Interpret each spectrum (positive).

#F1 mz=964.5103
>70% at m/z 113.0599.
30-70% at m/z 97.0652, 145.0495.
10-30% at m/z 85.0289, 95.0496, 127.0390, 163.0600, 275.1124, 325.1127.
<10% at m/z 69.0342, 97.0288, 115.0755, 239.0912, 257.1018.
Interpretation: C46H78NO20+; most likely C46H74O20 as [M+NH4]+. No structure assigned. Class: Steroids and steroid derivatives. Confidence 0.86. Retention time: 378 s.
Peak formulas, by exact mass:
  69.0342 C4H5O+
  85.0289 C4H5O2+
  95.0496 C6H7O+
  97.0288 C5H5O2+
  97.0652 C6H9O+
  113.0599 C6H9O2+
  115.0755 C6H11O2+
  163.0600 C6H11O5+
  239.0912 C12H15O5+
  257.1018 C12H17O6+
  275.1124 C12H19O7+
  325.1127 C12H21O10+

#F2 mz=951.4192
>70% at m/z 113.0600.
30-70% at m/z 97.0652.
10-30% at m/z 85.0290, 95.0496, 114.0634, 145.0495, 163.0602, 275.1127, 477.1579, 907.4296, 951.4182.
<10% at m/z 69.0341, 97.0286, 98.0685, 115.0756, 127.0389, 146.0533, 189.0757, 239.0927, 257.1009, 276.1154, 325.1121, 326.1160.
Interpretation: Best ion formula, uncertain: C45H68NaO20+. A better scan would help confirm this. Confidence 0.70. Retention time: 380 s.
Peak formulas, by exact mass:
  69.0341 C4H5O+
  85.0290 C4H5O2+
  95.0496 C6H7O+
  97.0652 C6H9O+
  113.0600 C6H9O2+
  115.0756 C6H11O2+
  163.0602 C6H11O5+
  239.0927 C12H15O5+
  275.1127 C12H19O7+
  477.1579 C18H30NaO13+
  907.4296 C44H68NaO18+ (CO2 lost)
  951.4182 C45H68NaO20+ (precursor)

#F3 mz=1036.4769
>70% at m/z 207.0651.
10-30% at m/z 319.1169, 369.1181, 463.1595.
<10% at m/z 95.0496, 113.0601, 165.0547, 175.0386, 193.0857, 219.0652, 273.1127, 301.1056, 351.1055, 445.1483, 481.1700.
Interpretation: By mass alone: 113.0601 C6H9O2+, 95.0496 C6H7O+. Retention time: 387 s.

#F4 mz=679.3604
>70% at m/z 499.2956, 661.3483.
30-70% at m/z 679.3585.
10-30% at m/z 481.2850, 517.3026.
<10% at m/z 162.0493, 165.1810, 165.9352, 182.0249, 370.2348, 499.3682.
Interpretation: Mass differences fit H2O to 661.3483, C6H12O6 to 499.2956. Retention time: 389 s.

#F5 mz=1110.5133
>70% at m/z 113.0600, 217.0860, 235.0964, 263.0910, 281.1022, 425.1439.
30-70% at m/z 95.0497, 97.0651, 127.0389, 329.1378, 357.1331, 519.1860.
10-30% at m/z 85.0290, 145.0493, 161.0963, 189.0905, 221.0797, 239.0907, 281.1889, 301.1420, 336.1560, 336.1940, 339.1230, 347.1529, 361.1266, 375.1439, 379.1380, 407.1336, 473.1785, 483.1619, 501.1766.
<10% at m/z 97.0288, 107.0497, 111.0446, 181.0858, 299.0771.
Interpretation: By mass alone: 113.0600 C6H9O2+, 111.0446 C6H7O2+, 107.0497 C7H7O+, 97.0651 C6H9O+, 97.0288 C5H5O2+, 95.0497 C6H7O+, 85.0290 C4H5O2+. Retention time: 390 s.

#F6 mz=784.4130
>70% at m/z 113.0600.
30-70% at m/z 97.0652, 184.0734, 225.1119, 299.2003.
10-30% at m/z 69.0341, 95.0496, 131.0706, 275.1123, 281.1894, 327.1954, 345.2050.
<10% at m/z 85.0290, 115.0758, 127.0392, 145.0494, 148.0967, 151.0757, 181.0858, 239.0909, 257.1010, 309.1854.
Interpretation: By mass alone: 131.0706 C6H11O3+, 115.0758 C6H11O2+, 113.0600 C6H9O2+, 97.0652 C6H9O+, 95.0496 C6H7O+, 85.0290 C4H5O2+, 69.0341 C4H5O+. Retention time: 394 s.

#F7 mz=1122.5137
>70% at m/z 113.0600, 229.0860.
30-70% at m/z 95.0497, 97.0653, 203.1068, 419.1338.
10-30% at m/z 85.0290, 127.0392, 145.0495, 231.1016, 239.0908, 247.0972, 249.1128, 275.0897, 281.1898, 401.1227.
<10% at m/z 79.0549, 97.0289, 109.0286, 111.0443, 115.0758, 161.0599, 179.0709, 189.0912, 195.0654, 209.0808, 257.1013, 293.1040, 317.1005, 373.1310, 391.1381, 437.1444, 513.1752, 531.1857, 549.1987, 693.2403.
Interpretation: By mass alone: 115.0758 C6H11O2+, 113.0600 C6H9O2+, 109.0286 C6H5O2+, 97.0653 C6H9O+, 97.0289 C5H5O2+, 95.0497 C6H7O+, 85.0290 C4H5O2+. Retention time: 398 s.

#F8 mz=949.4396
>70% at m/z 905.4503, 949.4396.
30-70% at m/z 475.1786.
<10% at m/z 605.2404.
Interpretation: Best ion formula, uncertain: C46H70NaO19+. Confidence 0.85. Retention time: 400 s.
Peak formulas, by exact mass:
  475.1786 C19H32NaO12+
  905.4503 C45H70NaO17+ (CO2 lost)
  949.4396 C46H70NaO19+ (precursor)

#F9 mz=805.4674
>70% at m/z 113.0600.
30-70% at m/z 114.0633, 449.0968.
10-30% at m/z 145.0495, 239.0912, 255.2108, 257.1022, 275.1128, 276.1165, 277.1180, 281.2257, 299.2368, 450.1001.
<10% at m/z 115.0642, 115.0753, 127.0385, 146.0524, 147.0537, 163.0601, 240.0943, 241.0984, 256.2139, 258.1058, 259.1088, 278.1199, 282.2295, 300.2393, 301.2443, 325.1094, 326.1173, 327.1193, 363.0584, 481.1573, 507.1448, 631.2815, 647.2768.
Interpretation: Best ion formula, uncertain: C39H69N2O15+. This ion alone may not settle the call. Confidence 0.52. Retention time: 401 s.
Peak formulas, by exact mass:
  113.0600 C6H9O2+
  115.0753 C6H11O2+
  163.0601 C6H11O5+
  239.0912 C12H15O5+
  241.0984 C14H13N2O2+
  255.2108 C19H27+
  257.1022 C12H17O6+
  259.1088 C14H15N2O3+
  275.1128 C12H19O7+
  277.1180 C14H17N2O4+
  281.2257 C21H29+
  299.2368 C21H31O+
  326.1173 C22H16NO2+
  327.1193 C14H19N2O7+
  481.1573 C19H29O14+
  507.1448 C19H27N2O14+

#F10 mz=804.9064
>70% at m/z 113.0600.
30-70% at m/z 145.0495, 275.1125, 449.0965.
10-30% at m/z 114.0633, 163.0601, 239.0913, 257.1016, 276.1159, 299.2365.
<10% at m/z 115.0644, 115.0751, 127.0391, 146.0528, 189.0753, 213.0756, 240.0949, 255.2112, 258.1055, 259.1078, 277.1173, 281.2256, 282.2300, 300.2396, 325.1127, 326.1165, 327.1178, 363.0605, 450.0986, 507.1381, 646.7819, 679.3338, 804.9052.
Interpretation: By mass alone: 113.0600 C6H9O2+. Retention time: 401 s.

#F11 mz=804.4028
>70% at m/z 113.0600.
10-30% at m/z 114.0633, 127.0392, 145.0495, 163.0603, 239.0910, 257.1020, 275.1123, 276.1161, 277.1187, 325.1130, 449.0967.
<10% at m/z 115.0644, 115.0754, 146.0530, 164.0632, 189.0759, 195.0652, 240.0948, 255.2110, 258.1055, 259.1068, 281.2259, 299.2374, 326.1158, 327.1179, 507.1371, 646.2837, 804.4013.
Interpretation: Best ion formula, uncertain: C38H62NO17+. Confidence 0.82. Retention time: 401 s.
Peak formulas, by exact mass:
  113.0600 C6H9O2+
  115.0754 C6H11O2+
  163.0603 C6H11O5+
  189.0759 C8H13O5+
  239.0910 C12H15O5+
  255.2110 C19H27+
  257.1020 C12H17O6+
  275.1123 C12H19O7+
  276.1161 C19H16O2+•
  281.2259 C21H29+
  299.2374 C21H31O+
  325.1130 C12H21O10+
  327.1179 C26H15+
  804.4013 C38H62NO17+ (precursor)

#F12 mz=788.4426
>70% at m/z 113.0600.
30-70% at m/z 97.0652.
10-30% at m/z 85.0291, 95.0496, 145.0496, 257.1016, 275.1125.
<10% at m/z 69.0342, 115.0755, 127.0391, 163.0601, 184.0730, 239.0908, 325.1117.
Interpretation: Best ion formula, uncertain: C39H66NO15+. Confidence 0.51. Retention time: 402 s.
Peak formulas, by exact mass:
  69.0342 C4H5O+
  85.0291 C4H5O2+
  95.0496 C6H7O+
  97.0652 C6H9O+
  113.0600 C6H9O2+
  115.0755 C6H11O2+
  163.0601 C6H11O5+
  239.0908 C12H15O5+
  257.1016 C12H17O6+
  275.1125 C12H19O7+

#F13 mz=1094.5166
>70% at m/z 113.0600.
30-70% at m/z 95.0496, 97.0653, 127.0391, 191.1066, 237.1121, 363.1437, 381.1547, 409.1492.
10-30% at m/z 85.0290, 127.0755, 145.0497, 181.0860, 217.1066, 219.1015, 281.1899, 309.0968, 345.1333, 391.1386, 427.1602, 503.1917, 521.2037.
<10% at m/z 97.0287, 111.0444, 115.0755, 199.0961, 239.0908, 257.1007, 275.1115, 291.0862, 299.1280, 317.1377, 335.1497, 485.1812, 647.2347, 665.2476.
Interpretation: By mass alone: 127.0755 C7H11O2+, 115.0755 C6H11O2+, 113.0600 C6H9O2+, 97.0653 C6H9O+, 97.0287 C5H5O2+, 95.0496 C6H7O+, 85.0290 C4H5O2+. Retention time: 405 s.

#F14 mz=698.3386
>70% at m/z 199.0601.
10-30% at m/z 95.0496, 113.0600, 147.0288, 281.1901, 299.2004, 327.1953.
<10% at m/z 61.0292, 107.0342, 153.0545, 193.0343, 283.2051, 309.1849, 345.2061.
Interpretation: C34H52NO14+; most likely C34H48O14 as [M+NH4]+. No structure assigned. Confidence 0.89. Retention time: 406 s.
Peak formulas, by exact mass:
  61.0292 C2H5O2+
  95.0496 C6H7O+
  107.0342 C3H7O4+
  113.0600 C6H9O2+
  147.0288 C5H7O5+
  153.0545 C8H9O3+
  199.0601 C9H11O5+
  281.1901 C20H25O+
  283.2051 C20H27O+
  299.2004 C20H27O2+
  309.1849 C21H25O2+
  327.1953 C21H27O3+
  345.2061 C21H29O4+

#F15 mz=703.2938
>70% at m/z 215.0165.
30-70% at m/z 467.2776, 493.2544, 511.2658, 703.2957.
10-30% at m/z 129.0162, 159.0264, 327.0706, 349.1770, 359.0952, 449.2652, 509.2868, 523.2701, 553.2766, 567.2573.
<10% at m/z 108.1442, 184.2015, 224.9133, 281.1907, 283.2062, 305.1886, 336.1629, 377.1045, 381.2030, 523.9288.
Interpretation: C34H48NaO14+; most likely C34H48O14 as [M+Na]+. No structure assigned. Class: Steroids and steroid derivatives. Confidence 0.86. Retention time: 410 s.
Peak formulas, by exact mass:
  129.0162 C3H6NaO4+
  159.0264 C4H8NaO5+
  215.0165 C6H8NaO7+
  281.1907 C20H25O+
  283.2062 C20H27O+
  305.1886 C20H26NaO+
  349.1770 C21H26NaO3+
  359.0952 C13H20NaO10+
  377.1045 C13H22NaO11+
  381.2030 C22H30NaO4+
  449.2652 C27H38NaO4+
  493.2544 C28H38NaO6+
  509.2868 C29H42NaO6+ (C5H6O8 lost)
  511.2658 C28H40NaO7+ (C6H8O7 lost)
  523.2701 C31H39O7+ (C3H9NaO7 lost)
  553.2766 C30H42NaO8+ (C4H6O6 lost)
  703.2957 C34H48NaO14+ (precursor)

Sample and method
Organism or sample type: Huernia zebrina
Instrument: Orbitrap Fusion
Setting: botanical garden, adult live plants
Material: leaf
Title: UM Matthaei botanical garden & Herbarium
Tags: Plant peptides
